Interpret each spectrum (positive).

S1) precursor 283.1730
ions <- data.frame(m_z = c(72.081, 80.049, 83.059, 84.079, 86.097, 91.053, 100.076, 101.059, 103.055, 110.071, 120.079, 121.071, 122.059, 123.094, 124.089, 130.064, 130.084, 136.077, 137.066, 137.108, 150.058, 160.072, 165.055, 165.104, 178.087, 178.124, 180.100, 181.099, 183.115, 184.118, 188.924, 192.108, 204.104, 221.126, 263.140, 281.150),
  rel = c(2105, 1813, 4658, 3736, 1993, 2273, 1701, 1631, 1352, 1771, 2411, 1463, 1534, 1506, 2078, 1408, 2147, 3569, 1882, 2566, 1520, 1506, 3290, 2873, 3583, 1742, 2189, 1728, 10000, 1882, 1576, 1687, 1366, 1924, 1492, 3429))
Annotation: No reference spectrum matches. No confident formula. Neutral losses: C3H9NO2 to 192.108. By mass alone: 103.055 C8H7+, 86.097 C5H12N+, 72.081 C4H10N+. It comes off at 74 s.

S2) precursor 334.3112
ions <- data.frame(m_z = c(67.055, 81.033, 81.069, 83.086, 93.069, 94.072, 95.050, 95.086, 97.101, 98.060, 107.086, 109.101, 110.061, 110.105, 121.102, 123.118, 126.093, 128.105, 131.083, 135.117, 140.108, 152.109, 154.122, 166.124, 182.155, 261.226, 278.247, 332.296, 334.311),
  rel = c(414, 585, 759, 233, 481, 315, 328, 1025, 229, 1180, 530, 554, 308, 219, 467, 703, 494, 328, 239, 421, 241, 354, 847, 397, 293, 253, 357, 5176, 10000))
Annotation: Ion formula C22H40NO+; adduct and structure open. Estimated probability 1.00. It comes off at 423 s.
Fragment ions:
m/z 334.311 C22H40NO+ precursor
m/z 278.247 C18H32NO+ (loss of C4H8)
m/z 182.155 C11H20NO+
m/z 166.124 C10H16NO+
m/z 154.122 C9H16NO+
m/z 152.109 C9H14NO+
m/z 140.108 C8H14NO+
m/z 135.117 C10H15+
m/z 126.093 C7H12NO+
m/z 123.118 C9H15+
m/z 121.102 C9H13+
m/z 110.061 C6H8NO+
m/z 109.101 C8H13+
m/z 107.086 C8H11+
m/z 98.060 C5H8NO+
m/z 97.101 C7H13+
m/z 95.086 C7H11+
m/z 95.050 C6H7O+
m/z 93.069 C7H9+
m/z 83.086 C6H11+
m/z 81.069 C6H9+
m/z 81.033 C5H5O+
m/z 67.055 C5H7+

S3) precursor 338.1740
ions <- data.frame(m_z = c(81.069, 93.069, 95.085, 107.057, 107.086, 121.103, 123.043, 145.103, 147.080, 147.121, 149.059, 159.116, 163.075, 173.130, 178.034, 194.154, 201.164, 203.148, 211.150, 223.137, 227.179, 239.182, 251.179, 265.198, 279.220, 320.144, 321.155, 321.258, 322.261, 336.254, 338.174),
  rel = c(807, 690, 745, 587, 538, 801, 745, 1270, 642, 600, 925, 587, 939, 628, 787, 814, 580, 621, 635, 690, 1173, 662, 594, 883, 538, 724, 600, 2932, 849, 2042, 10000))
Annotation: Ion formula C19H25NNaO3+; adduct and structure open. Class: Benzodioxoles. This ion alone may not settle the call. Estimated probability 0.94. It comes off at 313 s.
Fragment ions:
m/z 338.174 C19H25NNaO3+ precursor
m/z 239.182 C18H23+ (loss of CH2NNaO3)
m/z 211.150 C16H19+
m/z 149.059 C7H10NaO2+
m/z 145.103 C11H13+
m/z 121.103 C9H13+
m/z 107.086 C8H11+

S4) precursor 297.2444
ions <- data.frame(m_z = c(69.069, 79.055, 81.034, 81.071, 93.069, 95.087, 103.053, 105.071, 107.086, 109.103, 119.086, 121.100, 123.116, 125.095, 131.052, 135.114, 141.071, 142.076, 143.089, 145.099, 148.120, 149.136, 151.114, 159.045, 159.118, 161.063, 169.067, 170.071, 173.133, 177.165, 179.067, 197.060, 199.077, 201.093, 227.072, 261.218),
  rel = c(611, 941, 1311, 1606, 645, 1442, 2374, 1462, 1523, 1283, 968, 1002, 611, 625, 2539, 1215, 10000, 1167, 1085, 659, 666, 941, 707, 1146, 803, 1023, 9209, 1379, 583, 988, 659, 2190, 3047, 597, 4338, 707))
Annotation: Ion formula probably C18H33O3+. A better scan would help confirm this. Much of the strong signal is not assigned to this ion. It comes off at 298 s.

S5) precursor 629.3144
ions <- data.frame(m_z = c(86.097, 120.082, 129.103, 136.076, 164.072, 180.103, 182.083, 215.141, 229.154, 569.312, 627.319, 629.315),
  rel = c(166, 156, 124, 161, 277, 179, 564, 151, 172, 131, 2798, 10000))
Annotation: Ion formula probably C26H54KO14+. This ion alone may not settle the call. It comes off at 187 s.

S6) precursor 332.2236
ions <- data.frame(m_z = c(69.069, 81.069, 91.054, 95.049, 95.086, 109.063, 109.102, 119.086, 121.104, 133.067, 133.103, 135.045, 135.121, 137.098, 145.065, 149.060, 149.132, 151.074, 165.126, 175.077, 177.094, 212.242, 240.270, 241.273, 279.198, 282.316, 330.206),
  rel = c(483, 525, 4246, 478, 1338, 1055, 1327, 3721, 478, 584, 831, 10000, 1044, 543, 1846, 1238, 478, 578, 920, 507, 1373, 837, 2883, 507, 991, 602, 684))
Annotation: Ion formula probably C20H30NO3+. Estimated probability 0.63. It comes off at 354 s.
Fragment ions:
m/z 279.198 C17H27O3+ (loss of C3H3N)
m/z 177.094 C11H13O2+
m/z 175.077 C11H11O2+
m/z 149.132 C11H17+
m/z 149.060 C9H9O2+
m/z 145.065 C10H9O+
m/z 137.098 C9H13O+
m/z 135.045 C8H7O2+
m/z 133.103 C10H13+
m/z 133.067 C9H9O+
m/z 119.086 C9H11+
m/z 109.102 C8H13+
m/z 95.086 C7H11+
m/z 95.049 C6H7O+
m/z 91.054 C7H7+
m/z 81.069 C6H9+
m/z 69.069 C5H9+

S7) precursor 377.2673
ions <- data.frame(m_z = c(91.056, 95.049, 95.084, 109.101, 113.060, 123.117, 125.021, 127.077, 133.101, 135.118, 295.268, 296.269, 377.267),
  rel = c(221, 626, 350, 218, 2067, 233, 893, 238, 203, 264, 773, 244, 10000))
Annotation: Ion formula probably C21H38NaO4+. Estimated probability 0.56. It comes off at 406 s.
Fragment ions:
m/z 377.267 C21H38NaO4+ precursor
m/z 295.268 C19H35O2+ (loss of C2H3NaO2)
m/z 135.118 C10H15+
m/z 127.077 C7H11O2+
m/z 125.021 C4H6NaO3+
m/z 123.117 C9H15+
m/z 113.060 C6H9O2+
m/z 91.056 C7H7+
Chance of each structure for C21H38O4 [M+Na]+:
CCCCCCC=CCCCCCCCC(=O)CC(O)COC(C)=O (in silico), p=0.13
none of these, p=0.87

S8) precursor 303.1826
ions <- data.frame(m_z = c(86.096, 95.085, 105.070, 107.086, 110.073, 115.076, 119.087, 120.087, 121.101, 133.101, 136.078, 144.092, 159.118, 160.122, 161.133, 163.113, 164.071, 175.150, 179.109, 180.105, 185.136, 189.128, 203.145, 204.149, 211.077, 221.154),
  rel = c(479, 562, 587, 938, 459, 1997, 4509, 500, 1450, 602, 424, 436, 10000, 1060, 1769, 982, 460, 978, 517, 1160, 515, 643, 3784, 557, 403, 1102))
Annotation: Ion formula probably C15H27O6+. Estimated probability 0.75. It comes off at 179 s.
Fragment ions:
m/z 221.154 C14H21O2+ (loss of CH6O4)
m/z 203.145 C14H19O+
m/z 189.128 C13H17O+
m/z 175.150 C13H19+
m/z 163.113 C11H15O+
m/z 161.133 C12H17+
m/z 159.118 C12H15+
m/z 133.101 C10H13+
m/z 121.101 C9H13+
m/z 119.087 C9H11+
m/z 115.076 C6H11O2+
m/z 107.086 C8H11+
m/z 105.070 C8H9+
m/z 95.085 C7H11+

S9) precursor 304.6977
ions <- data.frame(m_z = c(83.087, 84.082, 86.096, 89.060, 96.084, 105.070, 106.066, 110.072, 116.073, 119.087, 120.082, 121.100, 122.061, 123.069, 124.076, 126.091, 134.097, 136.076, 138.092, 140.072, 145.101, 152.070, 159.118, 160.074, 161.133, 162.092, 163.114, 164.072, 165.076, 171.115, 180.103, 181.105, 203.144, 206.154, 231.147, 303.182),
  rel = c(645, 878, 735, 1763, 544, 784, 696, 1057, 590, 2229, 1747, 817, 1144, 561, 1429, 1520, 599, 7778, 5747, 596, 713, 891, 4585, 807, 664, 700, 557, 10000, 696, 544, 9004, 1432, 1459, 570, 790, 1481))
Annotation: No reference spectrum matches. No confident formula. By mass alone: 89.060 C4H9O2+, 86.096 C5H12N+, 84.082 C5H10N+, 83.087 C6H11+. It comes off at 187 s.

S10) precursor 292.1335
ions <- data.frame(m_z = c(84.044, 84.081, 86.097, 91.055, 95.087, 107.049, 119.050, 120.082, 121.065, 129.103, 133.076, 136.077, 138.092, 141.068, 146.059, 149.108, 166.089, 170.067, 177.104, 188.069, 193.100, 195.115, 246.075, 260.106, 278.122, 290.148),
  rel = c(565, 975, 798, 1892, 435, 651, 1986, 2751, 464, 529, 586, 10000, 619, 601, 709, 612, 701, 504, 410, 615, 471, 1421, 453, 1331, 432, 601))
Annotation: Ion formula probably C14H18N3O4+. A better scan would help confirm this. Estimated probability 0.85. It comes off at 86 s.
Fragment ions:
m/z 260.106 C13H14N3O3+ (loss of CH4O)
m/z 246.075 C13H12NO4+ (loss of CH6N2)
m/z 195.115 C10H15N2O2+ (loss of C4H3NO2)
m/z 193.100 C10H13N2O2+ (loss of C4H5NO2)
m/z 188.069 C6H10N3O4+
m/z 177.104 C10H13N2O+
m/z 166.089 C9H12NO2+
m/z 149.108 C9H13N2+
m/z 146.059 C9H8NO+
m/z 141.068 C6H9N2O2+
m/z 138.092 C8H12NO+
m/z 136.077 C8H10NO+
m/z 133.076 C8H9N2+
m/z 129.103 C6H13N2O+
m/z 121.065 C8H9O+
m/z 120.082 C8H10N+
m/z 119.050 C8H7O+
m/z 107.049 C7H7O+
m/z 95.087 C7H11+
m/z 91.055 C7H7+
m/z 86.097 C5H12N+
m/z 84.081 C5H10N+
m/z 84.044 C4H6NO+
Chance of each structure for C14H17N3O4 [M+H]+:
NC(CO)C(=O)NC(Cc1c[nH]c2ccccc12)C(=O)O, p=0.27
none of these, p=0.73

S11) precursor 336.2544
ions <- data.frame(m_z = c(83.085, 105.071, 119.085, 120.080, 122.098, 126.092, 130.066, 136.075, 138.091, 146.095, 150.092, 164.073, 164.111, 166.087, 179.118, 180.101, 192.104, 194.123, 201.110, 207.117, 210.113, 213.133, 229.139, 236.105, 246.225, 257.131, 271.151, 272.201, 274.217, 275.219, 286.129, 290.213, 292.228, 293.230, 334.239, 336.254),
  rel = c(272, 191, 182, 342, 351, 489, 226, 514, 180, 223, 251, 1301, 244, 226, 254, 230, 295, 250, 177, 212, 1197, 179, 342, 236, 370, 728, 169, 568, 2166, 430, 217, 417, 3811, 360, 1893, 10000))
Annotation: Ion formula probably C20H34NO3+. Estimated probability 0.56. It comes off at 219 s.
Fragment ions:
m/z 336.254 C20H34NO3+ precursor
m/z 292.228 C18H30NO2+ (loss of C2H4O)
m/z 290.213 C18H28NO2+ (loss of C2H6O)
m/z 274.217 C18H28NO+ (loss of C2H6O2)
m/z 272.201 C18H26NO+ (loss of C2H8O2)
m/z 246.225 C17H28N+ (loss of C3H6O3)
m/z 210.113 C11H16NO3+
m/z 192.104 C11H14NO2+
m/z 166.087 C9H12NO2+
m/z 164.073 C9H10NO2+
m/z 150.092 C9H12NO+
m/z 138.091 C8H12NO+
m/z 136.075 C8H10NO+
m/z 130.066 C9H8N+
m/z 126.092 C7H12NO+
m/z 122.098 C8H12N+
m/z 120.080 C8H10N+
m/z 119.085 C9H11+
m/z 105.071 C8H9+
m/z 83.085 C6H11+

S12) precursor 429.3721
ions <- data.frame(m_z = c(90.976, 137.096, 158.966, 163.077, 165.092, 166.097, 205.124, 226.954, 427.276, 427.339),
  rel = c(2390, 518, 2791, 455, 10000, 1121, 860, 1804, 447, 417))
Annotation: C29H49O2+; most likely C29H48O2 as [M+H]+. No structure assigned. Class: Prenol lipids. Estimated probability 0.73. It comes off at 440 s.
Fragment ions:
m/z 205.124 C13H17O2+
m/z 165.092 C10H13O2+
m/z 163.077 C10H11O2+
m/z 137.096 C9H13O+
Chance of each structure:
Cc1c(C)c2c(c(C)c1O)CCC(C)(C=CCC(C)CCCC(C)CCCC(C)C)O2 as [M+H]+, p=0.13
Cc1c(C)c2c(c(C)c1O)CCC(C)(CCCC(C)CCCC(C)CCCC(C)(C)O)O2 as [M+H-H2O]+, p=0.07
13-hydroxy-alpha-tocopherol, Cc1c(C)c2c(c(C)c1O)CCC(C)(CCCC(C)CCCC(C)CCCC(C)CO)O2 as [M+H-H2O]+, p=0.04
none of these, p=0.76

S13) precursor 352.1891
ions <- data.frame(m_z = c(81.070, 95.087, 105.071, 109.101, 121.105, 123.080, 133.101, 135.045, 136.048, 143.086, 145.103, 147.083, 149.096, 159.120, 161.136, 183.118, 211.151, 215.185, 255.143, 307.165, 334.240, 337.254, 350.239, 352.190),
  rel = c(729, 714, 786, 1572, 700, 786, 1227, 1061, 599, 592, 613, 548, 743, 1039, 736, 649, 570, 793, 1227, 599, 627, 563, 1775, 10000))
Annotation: C20H27NNaO3+; most likely C20H27NO3 as [M+Na]+. No structure assigned. This ion alone may not settle the call. Estimated probability 0.91. It comes off at 326 s.
Fragment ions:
m/z 352.190 C20H27NNaO3+ precursor
m/z 211.151 C16H19+
m/z 183.118 C14H15+
m/z 145.103 C11H13+
m/z 143.086 C11H11+
m/z 135.045 C8H7O2+
m/z 105.071 C8H9+
m/z 95.087 C7H11+

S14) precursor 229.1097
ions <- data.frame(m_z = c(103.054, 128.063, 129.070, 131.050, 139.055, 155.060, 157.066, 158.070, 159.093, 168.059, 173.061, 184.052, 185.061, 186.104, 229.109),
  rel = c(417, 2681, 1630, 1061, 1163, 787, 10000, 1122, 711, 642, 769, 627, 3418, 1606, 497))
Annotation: C12H13N4O+; most likely C12H12N4O as [M+H]+. No structure assigned. A better scan would help confirm this. Estimated probability 0.88. It comes off at 208 s.
Fragment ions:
m/z 229.109 C12H13N4O+ precursor
m/z 186.104 C11H12N3+ (loss of HNCO)
m/z 184.052 C10H6N3O+ (loss of C2H7N)
m/z 159.093 C10H11N2+ (loss of C2H2N2O)
m/z 155.060 C10H7N2+ (loss of C2H6N2O)
m/z 131.050 C9H7O+ (loss of C3H6N4)
m/z 129.070 C10H9+
m/z 103.054 C8H7+

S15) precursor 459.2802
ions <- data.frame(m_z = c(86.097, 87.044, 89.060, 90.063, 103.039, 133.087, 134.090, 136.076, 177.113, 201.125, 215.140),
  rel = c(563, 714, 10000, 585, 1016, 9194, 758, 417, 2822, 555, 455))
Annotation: Likely decaethylene glycol, OCCOCCOCCOCCOCCOCCOCCOCCOCCOCCO (C20H42O11, [M+H]+). Class: Organooxygen compounds. Estimated probability 0.87. It comes off at 169 s.
Fragment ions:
m/z 177.113 C8H17O4+ (piece *CCOCCOCCOCCO)
m/z 133.087 C6H13O3+ (piece *CCOCCOCCO)
m/z 103.039 C4H7O3+
m/z 89.060 C4H9O2+ (piece *CCOCCO)
m/z 87.044 C4H7O2+
Chance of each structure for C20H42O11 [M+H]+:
decaethylene glycol, OCCOCCOCCOCCOCCOCCOCCOCCOCCOCCO, p=0.87
none of these, p=0.13

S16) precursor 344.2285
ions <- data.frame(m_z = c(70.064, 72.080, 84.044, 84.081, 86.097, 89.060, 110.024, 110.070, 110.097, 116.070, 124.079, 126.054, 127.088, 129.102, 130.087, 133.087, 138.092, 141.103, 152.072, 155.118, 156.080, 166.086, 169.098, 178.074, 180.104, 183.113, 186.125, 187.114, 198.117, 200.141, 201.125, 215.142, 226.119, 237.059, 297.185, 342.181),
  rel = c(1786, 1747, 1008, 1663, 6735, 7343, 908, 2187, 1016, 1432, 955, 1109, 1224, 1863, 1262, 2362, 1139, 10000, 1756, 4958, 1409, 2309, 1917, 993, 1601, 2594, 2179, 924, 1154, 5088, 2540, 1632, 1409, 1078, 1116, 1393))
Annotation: Ion formula probably C14H34NO8+. The call may need more than this one scan. Estimated probability 0.56. It comes off at 120 s.
Fragment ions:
m/z 187.114 C13H15O+
m/z 180.104 C10H14NO2+
m/z 178.074 C6H12NO5+
m/z 166.086 C9H12NO2+
m/z 152.072 C8H10NO2+
m/z 133.087 C6H13O3+
m/z 89.060 C4H9O2+

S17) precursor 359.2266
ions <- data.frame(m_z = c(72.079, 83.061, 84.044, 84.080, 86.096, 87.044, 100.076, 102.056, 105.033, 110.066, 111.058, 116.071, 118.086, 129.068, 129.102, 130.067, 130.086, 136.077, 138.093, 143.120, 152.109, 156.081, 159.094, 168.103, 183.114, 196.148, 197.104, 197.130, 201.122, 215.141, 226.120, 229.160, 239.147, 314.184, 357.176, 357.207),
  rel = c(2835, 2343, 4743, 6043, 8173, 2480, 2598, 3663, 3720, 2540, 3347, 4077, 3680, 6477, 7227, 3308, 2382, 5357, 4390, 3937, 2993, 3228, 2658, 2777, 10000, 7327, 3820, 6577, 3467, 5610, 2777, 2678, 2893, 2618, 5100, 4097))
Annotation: Tentatively Gln-Val-Leu, CC(C)CC(NC(=O)C(NC(=O)C(N)CCC(N)=O)C(C)C)C(=O)O or a related isomer (C16H30N4O5, [M+H]+). A better scan would help confirm this. Estimated probability 0.50. It comes off at 101 s.
Fragment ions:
m/z 226.120 C10H16N3O3+
m/z 215.141 C10H19N2O3+
m/z 201.122 C9H17N2O3+
m/z 197.130 C10H17N2O2+
m/z 197.104 C8H13N4O2+
m/z 183.114 C9H15N2O2+
m/z 168.103 C9H14NO2+
m/z 159.094 C10H11N2+
m/z 156.081 C11H10N+
m/z 152.109 C9H14NO+
m/z 143.120 C7H15N2O+
m/z 138.093 C8H12NO+
m/z 136.077 C8H10NO+
m/z 130.086 C6H12NO2+
m/z 130.067 C9H8N+
m/z 129.102 C6H13N2O+
m/z 129.068 C5H9N2O2+
m/z 118.086 C5H12NO2+
m/z 116.071 C5H10NO2+
m/z 102.056 C4H8NO2+
m/z 100.076 C5H10NO+
m/z 87.044 C4H7O2+
m/z 86.096 C5H12N+
m/z 84.080 C5H10N+
m/z 84.044 C4H6NO+
m/z 83.061 C4H7N2+

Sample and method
Sample origin: Homo sapiens
MS platform: maXis
Material: homogenized human fecal material
Method: positive polarity, maXis Q-TOF
Data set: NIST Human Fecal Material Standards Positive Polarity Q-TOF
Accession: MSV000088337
